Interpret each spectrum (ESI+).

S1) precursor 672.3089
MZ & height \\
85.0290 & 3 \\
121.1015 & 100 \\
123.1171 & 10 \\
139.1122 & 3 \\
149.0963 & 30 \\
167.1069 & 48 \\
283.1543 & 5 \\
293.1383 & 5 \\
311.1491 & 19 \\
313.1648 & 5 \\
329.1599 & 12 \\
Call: By mass alone: 123.1171 C9H15+. Ranked ion formulas (unconfirmed): C28H50NO17+ (score 0.45, explains 100%). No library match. RT 3.9 min.

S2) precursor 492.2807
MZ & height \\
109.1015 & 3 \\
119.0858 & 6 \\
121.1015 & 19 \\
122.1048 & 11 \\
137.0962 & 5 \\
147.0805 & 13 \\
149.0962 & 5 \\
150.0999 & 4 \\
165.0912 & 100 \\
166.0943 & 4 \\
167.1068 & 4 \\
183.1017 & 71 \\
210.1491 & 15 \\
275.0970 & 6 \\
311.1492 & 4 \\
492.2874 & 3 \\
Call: By mass alone: 119.0858 C9H11+. No confident formula. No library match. RT 4.0 min.

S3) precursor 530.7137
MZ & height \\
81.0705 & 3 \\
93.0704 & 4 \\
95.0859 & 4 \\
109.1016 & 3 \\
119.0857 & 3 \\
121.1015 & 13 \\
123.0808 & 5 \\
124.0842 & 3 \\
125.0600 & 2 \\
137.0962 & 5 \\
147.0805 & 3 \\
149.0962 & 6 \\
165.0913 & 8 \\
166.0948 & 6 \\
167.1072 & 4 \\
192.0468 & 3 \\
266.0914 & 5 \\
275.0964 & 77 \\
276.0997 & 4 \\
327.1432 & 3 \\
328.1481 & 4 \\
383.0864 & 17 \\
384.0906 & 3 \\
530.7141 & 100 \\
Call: By mass alone: 123.0808 C8H11O+, 95.0859 C7H11+, 93.0704 C7H9+. No confident formula. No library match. RT 4.0 min.

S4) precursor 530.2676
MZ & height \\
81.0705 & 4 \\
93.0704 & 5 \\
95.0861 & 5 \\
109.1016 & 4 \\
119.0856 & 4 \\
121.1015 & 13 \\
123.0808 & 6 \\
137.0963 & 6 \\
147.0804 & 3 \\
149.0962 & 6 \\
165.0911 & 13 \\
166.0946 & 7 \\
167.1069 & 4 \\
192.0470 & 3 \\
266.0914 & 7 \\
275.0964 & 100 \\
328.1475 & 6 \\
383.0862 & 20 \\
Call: Ion formula C26H41O11+; adduct and structure open. What was isolated is the M+1 isotope of that ion. Confidence 0.95. RT 4.0 min.

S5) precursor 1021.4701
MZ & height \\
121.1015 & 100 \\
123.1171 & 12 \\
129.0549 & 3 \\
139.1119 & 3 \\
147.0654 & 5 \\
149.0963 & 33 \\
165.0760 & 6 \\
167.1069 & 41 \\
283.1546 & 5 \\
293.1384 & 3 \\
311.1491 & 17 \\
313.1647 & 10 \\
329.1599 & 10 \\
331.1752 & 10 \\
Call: Best ion formula, uncertain: C44H77O26+. Another ion of the same compound would help confirm this. Confidence 0.73. RT 4.0 min.
Fragment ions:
  m/z 331.1752 C16H27O7+
  m/z 329.1599 C16H25O7+
  m/z 313.1647 C16H25O6+
  m/z 311.1491 C16H23O6+
  m/z 283.1546 C15H23O5+
  m/z 123.1171 C9H15+

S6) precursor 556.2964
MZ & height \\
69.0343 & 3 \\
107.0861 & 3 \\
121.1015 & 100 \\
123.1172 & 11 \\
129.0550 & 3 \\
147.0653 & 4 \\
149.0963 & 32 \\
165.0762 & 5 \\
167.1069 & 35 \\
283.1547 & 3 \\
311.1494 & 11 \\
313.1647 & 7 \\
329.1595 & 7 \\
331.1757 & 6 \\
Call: Best ion formula, uncertain: C24H46NO13+. Another ion of the same compound would help confirm this. Confidence 0.89. RT 4.0 min.
Fragment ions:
  m/z 331.1757 C16H27O7+
  m/z 123.1172 C9H15+

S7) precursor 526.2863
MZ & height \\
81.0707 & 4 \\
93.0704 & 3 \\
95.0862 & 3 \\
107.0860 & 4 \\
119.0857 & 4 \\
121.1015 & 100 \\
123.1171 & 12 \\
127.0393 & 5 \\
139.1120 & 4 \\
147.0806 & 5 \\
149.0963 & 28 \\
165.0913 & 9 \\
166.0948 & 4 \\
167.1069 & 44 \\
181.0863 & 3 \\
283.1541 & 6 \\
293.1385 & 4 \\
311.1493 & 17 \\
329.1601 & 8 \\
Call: Best ion formula, uncertain: C24H40N5O8+. Another ion of the same compound would help confirm this. Confidence 0.80. RT 4.1 min.
Fragment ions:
  m/z 329.1601 C16H25O7+ (C8H15N5O lost)
  m/z 311.1493 C16H23O6+
  m/z 293.1385 C16H21O5+
  m/z 283.1541 C15H23O5+
  m/z 127.0393 C6H7O3+
  m/z 123.1171 C9H15+
  m/z 107.0860 C8H11+

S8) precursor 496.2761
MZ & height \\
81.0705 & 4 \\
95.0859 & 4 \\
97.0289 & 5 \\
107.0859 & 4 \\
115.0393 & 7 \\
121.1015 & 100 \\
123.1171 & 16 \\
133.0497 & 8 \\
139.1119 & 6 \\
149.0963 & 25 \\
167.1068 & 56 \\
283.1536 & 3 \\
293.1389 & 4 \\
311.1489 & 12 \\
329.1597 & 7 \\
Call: Best ion formula, uncertain: C22H42NO11+. Another ion of the same compound would help confirm this. Confidence 0.62. RT 4.2 min.
Fragment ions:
  m/z 139.1119 C9H15O+
  m/z 133.0497 C5H9O4+
  m/z 123.1171 C9H15+
  m/z 115.0393 C5H7O3+
  m/z 107.0859 C8H11+
  m/z 97.0289 C5H5O2+

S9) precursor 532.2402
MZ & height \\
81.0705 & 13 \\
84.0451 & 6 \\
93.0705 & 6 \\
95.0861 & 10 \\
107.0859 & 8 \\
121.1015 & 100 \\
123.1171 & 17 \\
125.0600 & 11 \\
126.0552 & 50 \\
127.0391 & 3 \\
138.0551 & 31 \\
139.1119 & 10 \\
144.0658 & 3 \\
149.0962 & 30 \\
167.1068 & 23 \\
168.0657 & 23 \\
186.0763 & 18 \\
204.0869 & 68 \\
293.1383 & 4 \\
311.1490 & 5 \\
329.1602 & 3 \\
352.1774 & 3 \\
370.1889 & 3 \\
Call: Ion C24H38NO12+, likely [M+H]+ of C24H37NO12; structure open. Confidence 0.77. RT 4.2 min.
Fragment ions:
  m/z 311.1490 C16H23O6+
  m/z 204.0869 C8H14NO5+
  m/z 186.0763 C8H12NO4+
  m/z 168.0657 C8H10NO3+
  m/z 139.1119 C9H15O+
  m/z 138.0551 C7H8NO2+
  m/z 126.0552 C6H8NO2+
  m/z 125.0600 C7H9O2+
  m/z 123.1171 C9H15+
  m/z 107.0859 C8H11+
  m/z 95.0861 C7H11+
  m/z 93.0705 C7H9+
  m/z 84.0451 C4H6NO+
  m/z 81.0705 C6H9+

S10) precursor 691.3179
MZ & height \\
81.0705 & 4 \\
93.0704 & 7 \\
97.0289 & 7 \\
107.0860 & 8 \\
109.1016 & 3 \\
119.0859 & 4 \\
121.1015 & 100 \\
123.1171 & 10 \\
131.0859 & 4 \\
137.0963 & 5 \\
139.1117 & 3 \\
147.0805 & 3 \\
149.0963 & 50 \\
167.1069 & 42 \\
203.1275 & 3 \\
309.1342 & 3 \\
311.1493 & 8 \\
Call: Best ion formula, uncertain: C32H51O16+. Confidence 0.81. RT 4.4 min.
Fragment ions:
  m/z 311.1493 C16H23O6+
  m/z 137.0963 C9H13O+
  m/z 131.0859 C10H11+
  m/z 123.1171 C9H15+
  m/z 107.0860 C8H11+
  m/z 97.0289 C5H5O2+
  m/z 93.0704 C7H9+

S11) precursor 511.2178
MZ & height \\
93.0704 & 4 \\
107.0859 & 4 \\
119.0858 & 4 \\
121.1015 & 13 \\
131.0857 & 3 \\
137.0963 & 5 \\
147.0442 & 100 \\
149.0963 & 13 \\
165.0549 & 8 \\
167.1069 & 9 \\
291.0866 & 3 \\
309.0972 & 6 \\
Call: Ion C25H35O11+, likely [M+H]+ of C25H34O11; structure open. Confidence 0.82. RT 4.4 min.
Fragment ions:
  m/z 309.0972 C15H17O7+
  m/z 165.0549 C9H9O3+
  m/z 147.0442 C9H7O2+
  m/z 137.0963 C9H13O+
  m/z 93.0704 C7H9+

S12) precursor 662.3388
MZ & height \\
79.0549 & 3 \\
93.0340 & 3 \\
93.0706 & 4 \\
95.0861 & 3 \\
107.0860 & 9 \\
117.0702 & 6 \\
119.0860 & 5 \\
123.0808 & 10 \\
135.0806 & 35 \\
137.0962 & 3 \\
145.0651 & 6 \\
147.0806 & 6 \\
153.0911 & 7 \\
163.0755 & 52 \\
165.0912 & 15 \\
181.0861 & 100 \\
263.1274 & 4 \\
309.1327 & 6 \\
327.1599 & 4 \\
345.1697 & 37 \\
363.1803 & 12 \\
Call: Ion C31H52NO14+, likely [M+NH4]+ of C31H48O14; structure open. Another ion of the same compound would help confirm this. Confidence 0.75. RT 4.4 min.
Fragment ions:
  m/z 363.1803 C20H27O6+
  m/z 345.1697 C20H25O5+
  m/z 327.1599 C20H23O4+
  m/z 309.1327 C16H21O6+
  m/z 181.0861 C10H13O3+
  m/z 153.0911 C9H13O2+
  m/z 145.0651 C10H9O+
  m/z 123.0808 C8H11O+
  m/z 119.0860 C9H11+
  m/z 117.0702 C9H9+
  m/z 107.0860 C8H11+

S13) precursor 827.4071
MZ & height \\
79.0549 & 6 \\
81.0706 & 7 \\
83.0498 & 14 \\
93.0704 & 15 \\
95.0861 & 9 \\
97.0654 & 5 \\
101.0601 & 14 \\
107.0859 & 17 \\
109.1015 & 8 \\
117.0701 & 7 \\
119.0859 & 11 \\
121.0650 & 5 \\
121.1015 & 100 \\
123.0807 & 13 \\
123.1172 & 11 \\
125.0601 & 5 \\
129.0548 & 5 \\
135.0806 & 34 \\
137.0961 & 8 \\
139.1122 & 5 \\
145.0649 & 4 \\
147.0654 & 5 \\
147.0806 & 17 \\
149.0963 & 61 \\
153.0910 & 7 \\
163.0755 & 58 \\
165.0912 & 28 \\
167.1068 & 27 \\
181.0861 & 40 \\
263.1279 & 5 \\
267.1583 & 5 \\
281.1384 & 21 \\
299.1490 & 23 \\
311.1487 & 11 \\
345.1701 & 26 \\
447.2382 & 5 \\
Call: Best ion formula, uncertain: C39H64NaO17+. Another ion of the same compound would help confirm this. Confidence 0.68. RT 4.4 min.
Fragment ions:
  m/z 447.2382 C25H35O7+
  m/z 345.1701 C20H25O5+
  m/z 311.1487 C16H23O6+
  m/z 299.1490 C15H23O6+
  m/z 281.1384 C15H21O5+
  m/z 263.1279 C15H19O4+
  m/z 181.0861 C10H13O3+
  m/z 153.0910 C9H13O2+
  m/z 145.0649 C10H9O+
  m/z 139.1122 C9H15O+
  m/z 137.0961 C9H13O+
  m/z 129.0548 C6H9O3+
  m/z 125.0601 C7H9O2+
  m/z 123.1172 C9H15+
  m/z 123.0807 C8H11O+
  m/z 121.0650 C8H9O+
  m/z 119.0859 C9H11+
  m/z 117.0701 C9H9+
  m/z 109.1015 C8H13+
  m/z 107.0859 C8H11+
  m/z 101.0601 C5H9O2+
  m/z 97.0654 C6H9O+
  m/z 95.0861 C7H11+
  m/z 93.0704 C7H9+
  m/z 83.0498 C5H7O+
  m/z 81.0706 C6H9+
  m/z 79.0549 C6H7+

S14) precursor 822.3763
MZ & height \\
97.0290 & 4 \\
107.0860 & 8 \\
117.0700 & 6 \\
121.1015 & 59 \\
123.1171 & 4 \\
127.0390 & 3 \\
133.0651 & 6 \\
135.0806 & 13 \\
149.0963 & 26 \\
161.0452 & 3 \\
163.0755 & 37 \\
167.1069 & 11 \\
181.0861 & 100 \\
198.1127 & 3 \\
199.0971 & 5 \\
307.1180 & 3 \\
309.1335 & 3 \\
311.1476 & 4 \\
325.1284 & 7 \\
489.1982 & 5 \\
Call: By mass alone: 117.0700 C9H9+, 107.0860 C8H11+. No confident formula. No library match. RT 4.5 min.

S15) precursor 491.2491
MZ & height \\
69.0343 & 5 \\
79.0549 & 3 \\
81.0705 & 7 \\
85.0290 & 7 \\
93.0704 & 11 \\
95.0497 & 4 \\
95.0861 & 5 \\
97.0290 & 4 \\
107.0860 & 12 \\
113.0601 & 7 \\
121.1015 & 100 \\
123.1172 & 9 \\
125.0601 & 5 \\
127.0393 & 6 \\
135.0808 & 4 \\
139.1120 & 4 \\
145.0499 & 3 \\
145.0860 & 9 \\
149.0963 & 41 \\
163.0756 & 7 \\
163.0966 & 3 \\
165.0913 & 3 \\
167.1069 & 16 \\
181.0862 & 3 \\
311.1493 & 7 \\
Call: Ion C23H39O11+, likely [M+H]+ of C23H38O11; structure open. Confidence 0.74. RT 4.5 min.
Fragment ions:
  m/z 311.1493 C16H23O6+ (C7H16O5 lost)
  m/z 145.0860 C7H13O3+
  m/z 139.1120 C9H15O+
  m/z 127.0393 C6H7O3+
  m/z 125.0601 C7H9O2+
  m/z 123.1172 C9H15+
  m/z 113.0601 C6H9O2+
  m/z 107.0860 C8H11+
  m/z 95.0861 C7H11+
  m/z 93.0704 C7H9+
  m/z 85.0290 C4H5O2+
  m/z 81.0705 C6H9+
  m/z 69.0343 C4H5O+

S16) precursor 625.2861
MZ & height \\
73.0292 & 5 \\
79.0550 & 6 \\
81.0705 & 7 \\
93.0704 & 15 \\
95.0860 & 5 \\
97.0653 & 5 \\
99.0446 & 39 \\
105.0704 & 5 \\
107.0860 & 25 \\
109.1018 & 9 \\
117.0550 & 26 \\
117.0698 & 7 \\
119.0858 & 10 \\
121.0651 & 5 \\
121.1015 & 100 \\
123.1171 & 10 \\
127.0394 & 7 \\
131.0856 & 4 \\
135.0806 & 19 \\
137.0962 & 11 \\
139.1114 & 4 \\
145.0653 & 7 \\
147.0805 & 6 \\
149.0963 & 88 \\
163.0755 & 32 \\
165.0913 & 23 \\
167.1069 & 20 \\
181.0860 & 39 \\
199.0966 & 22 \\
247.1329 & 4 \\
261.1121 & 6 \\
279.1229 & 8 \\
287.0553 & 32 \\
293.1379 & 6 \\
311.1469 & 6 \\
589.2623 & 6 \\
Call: Ranked ion formulas (unconfirmed): C31H45O13+ (score 0.76, explains 100%). The first would be C31H44O13 as [M+H]+. Assuming C31H45O13+: peaks explained: 589.2623 C31H41O11+, 293.1379 C16H21O5+, 287.0553 C15H11O6+, 279.1229 C15H19O5+, 261.1121 C15H17O4+, 247.1329 C15H19O3+, 199.0966 C10H15O4+, 181.0860 C10H13O3+, 145.0653 C10H9O+, 139.1114 C9H15O+, 137.0962 C9H13O+, 131.0856 C10H11+, 127.0394 C6H7O3+, 123.1171 C9H15+, 121.0651 C8H9O+, 119.0858 C9H11+, 117.0698 C9H9+, 117.0550 C5H9O3+, 109.1018 C8H13+, 107.0860 C8H11+, 105.0704 C8H9+, 99.0446 C5H7O2+, 97.0653 C6H9O+, 95.0860 C7H11+, 93.0704 C7H9+, 81.0705 C6H9+, 79.0550 C6H7+, 73.0292 C3H5O2+. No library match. RT 4.6 min.

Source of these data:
Organism: Penstemon hirsutus
Mass spectrometer: Orbitrap Fusion
Study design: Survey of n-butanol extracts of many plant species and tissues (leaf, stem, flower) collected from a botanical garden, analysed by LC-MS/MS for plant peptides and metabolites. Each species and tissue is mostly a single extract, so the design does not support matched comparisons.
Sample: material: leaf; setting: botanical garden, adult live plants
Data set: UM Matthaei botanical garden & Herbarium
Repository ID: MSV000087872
